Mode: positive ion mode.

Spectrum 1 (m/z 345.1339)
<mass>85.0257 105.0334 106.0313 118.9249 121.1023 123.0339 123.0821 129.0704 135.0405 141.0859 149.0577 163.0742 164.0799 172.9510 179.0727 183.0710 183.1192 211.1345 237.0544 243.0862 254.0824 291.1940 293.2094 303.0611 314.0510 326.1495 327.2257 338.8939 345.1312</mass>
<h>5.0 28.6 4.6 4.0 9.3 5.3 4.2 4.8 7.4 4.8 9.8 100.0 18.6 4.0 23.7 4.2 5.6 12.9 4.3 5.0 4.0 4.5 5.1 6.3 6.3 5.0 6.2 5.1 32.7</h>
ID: Tentative composition C19H21O6+. Retention time: 4.3 min.

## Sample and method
Organism or sample type: Homo sapiens
Acquired on: maXis
Preparation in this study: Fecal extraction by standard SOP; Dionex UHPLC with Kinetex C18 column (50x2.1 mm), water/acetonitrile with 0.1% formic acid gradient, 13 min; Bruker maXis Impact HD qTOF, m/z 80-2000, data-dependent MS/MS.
Material: feces
Project: Danone fermentation study
